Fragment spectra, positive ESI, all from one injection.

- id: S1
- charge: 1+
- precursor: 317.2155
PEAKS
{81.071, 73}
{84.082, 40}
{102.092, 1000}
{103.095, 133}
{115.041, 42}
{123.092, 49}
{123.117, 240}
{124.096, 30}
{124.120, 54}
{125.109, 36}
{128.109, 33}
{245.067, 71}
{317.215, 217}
C16H30NO5+; most likely C16H29NO5 as [M+H]+. No structure assigned. What was isolated is the M+1 isotope of that ion. tR 105 s.

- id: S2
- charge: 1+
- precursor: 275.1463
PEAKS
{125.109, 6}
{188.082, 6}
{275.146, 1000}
Composition C11H24NaO6+; not identified further. This ion alone may not settle the call. tR 106 s.

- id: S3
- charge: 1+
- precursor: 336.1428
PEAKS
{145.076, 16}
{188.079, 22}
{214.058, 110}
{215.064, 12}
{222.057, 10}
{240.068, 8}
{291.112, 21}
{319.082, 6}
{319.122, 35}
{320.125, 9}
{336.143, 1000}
C16H19N5NaO2+; most likely C16H19N5O2 as [M+Na]+. No structure assigned. tR 107 s.
Annotated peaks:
- 336.143 = C16H19N5NaO2+ (precursor)
- 222.057 = C14H8NO2+ loss of C2H11N4Na
- 214.058 = C9H9N3NaO2+ loss of C7H10N2
- 188.079 = C8H11N3NaO+ loss of C8H8N2O

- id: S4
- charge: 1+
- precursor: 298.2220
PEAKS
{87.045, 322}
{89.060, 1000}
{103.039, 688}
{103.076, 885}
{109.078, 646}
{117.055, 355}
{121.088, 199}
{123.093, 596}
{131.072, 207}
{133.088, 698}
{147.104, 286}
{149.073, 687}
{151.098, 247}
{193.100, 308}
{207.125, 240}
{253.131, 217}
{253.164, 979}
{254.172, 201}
Best ion formula, uncertain: C13H32NO6+. A better scan would help confirm this. tR 108 s.
Annotated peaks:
- 253.164 = C11H25O6+ loss of C2H7N
- 151.098 = C6H15O4+ loss of C7H17NO2
- 147.104 = C7H15O3+ loss of C6H17NO3
- 131.072 = C6H11O3+ loss of C7H21NO3
- 121.088 = C5H13O3+ loss of C8H19NO3
- 117.055 = C5H9O3+ loss of C8H23NO3
- 103.076 = C5H11O2+ loss of C8H21NO4
- 103.039 = C4H7O3+ loss of C9H25NO3
- 89.060 = C4H9O2+
- 87.045 = C4H7O2+

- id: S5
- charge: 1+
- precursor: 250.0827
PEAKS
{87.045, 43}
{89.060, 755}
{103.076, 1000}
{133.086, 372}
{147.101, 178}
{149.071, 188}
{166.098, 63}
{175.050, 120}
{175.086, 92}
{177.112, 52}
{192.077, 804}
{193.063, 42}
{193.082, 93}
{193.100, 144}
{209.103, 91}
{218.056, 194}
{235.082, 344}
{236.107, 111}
Mass differences fit CH4O to 218.056, C2H5NO2 to 175.050. Tentative formulas, best first: C11H12N3O4+ (score 0.66, explains 65%). If right, neutral C11H11N3O4, [M+H]+. If C11H12N3O4+: fragments: 218.056 C10H8N3O3+, 193.063 C9H9N2O3+, 192.077 C9H10N3O2+, 175.086 C10H11N2O+, 175.050 C9H7N2O2+, 166.098 C8H12N3O+, 149.071 C8H9N2O+, 87.045 C4H7O2+. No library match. tR 108 s.

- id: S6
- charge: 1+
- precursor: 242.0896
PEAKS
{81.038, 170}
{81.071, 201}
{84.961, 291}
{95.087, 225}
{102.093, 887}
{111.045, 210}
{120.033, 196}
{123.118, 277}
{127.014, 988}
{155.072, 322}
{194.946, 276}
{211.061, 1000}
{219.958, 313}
By mass alone: 102.093 C5H12NO+, 95.087 C7H11+, 81.071 C6H9+. No confident formula. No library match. tR 108 s.

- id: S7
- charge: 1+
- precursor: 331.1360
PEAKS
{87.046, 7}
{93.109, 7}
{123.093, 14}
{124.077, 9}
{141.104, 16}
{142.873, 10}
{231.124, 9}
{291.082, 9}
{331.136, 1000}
Composition C13H24NaO8+; not identified further. This ion alone may not settle the call. tR 109 s.

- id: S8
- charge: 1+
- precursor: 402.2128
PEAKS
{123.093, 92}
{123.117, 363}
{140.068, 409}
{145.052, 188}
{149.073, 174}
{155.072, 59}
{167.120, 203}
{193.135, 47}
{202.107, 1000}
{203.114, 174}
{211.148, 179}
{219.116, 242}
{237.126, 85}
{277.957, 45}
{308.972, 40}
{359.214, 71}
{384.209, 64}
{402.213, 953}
C19H32NO8+; most likely C19H31NO8 as [M+H]+. No structure assigned. Likely class: Carboxylic acids and derivatives. A better scan would help confirm this. tR 110 s.
Chance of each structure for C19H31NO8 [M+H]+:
- CC1(C)CC(OC(=O)CCC(=O)O)CC(C)(C)N1CCOC(=O)CCC(=O)O (in silico): 0.20
- something else: 0.80
Annotated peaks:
- 402.213 = C19H32NO8+ (precursor)
- 237.126 = C17H17O+ loss of C2H15NO7
- 219.116 = C17H15+ loss of C2H17NO8
- 211.148 = C16H19+ loss of C3H13NO8
- 202.107 = C9H16NO4+
- 123.117 = C9H15+

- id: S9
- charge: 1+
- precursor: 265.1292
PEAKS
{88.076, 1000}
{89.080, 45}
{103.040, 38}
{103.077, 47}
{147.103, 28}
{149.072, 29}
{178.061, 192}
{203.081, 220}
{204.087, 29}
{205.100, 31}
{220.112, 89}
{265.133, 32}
C12H17N4O3+; most likely C12H16N4O3 as [M+H]+. No structure assigned. tR 110 s.
Chance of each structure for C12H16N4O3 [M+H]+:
- NC(=O)Nc1cccc(NC(=O)N2CCOCC2)c1 (in silico): 0.10
- NC(=O)Nc1ccc(NC(=O)N2CCOCC2)cc1 (in silico): 0.03
- something else: 0.87
Annotated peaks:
- 265.133 = C12H17N4O3+ (precursor)
- 203.081 = C11H11N2O2+ loss of CH6N2O
- 178.061 = C8H8N3O2+ loss of C4H9NO
- 103.077 = C5H11O2+ loss of C7H6N4O
- 88.076 = C4H10NO+ loss of C8H7N3O2

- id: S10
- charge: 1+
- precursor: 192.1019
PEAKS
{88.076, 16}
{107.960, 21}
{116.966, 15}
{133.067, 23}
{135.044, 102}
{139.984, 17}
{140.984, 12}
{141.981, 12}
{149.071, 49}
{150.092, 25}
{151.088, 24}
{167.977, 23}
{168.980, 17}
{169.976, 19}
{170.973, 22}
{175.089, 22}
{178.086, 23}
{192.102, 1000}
Composition C11H14NO2+; not identified further. tR 111 s.

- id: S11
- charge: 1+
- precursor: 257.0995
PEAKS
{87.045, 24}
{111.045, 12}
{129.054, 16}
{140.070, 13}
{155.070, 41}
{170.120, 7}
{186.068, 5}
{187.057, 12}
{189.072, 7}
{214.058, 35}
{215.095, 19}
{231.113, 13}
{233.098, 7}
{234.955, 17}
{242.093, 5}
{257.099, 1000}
Best ion formula, uncertain: C10H18NaO6+. tR 111 s.

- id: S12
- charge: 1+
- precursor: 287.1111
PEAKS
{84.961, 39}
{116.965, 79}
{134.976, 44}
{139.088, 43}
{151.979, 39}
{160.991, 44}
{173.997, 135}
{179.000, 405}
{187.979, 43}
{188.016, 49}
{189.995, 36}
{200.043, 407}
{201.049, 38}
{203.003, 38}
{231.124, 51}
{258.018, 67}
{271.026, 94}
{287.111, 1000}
Best ion formula, uncertain: C12H16N4NaO3+. This ion alone may not settle the call. tR 112 s.

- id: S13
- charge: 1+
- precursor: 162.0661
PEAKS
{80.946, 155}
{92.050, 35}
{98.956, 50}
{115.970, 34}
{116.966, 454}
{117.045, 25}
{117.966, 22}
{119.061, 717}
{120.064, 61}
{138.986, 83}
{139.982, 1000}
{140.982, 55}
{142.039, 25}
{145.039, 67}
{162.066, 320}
C8H8N3O+; most likely C8H7N3O as [M+H]+. No structure assigned. Much of the strong signal is not assigned to this ion. tR 113 s.

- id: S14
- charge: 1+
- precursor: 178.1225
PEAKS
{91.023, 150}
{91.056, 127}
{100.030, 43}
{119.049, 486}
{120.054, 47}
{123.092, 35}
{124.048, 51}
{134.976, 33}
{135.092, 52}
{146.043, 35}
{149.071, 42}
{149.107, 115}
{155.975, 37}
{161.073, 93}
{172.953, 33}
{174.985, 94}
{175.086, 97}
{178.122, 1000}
Best ion formula, uncertain: C11H16NO+. tR 114 s.

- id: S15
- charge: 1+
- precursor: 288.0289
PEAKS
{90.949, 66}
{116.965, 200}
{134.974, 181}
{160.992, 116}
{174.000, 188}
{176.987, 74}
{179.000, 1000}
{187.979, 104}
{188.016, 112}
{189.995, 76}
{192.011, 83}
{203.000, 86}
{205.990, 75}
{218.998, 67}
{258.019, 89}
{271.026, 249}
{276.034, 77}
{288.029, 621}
Likely iron adduct ion: FeC10H16O6+. tR 115 s.

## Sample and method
Organism: Homo sapiens
Mass spectrometer: Q Exactive
Preparation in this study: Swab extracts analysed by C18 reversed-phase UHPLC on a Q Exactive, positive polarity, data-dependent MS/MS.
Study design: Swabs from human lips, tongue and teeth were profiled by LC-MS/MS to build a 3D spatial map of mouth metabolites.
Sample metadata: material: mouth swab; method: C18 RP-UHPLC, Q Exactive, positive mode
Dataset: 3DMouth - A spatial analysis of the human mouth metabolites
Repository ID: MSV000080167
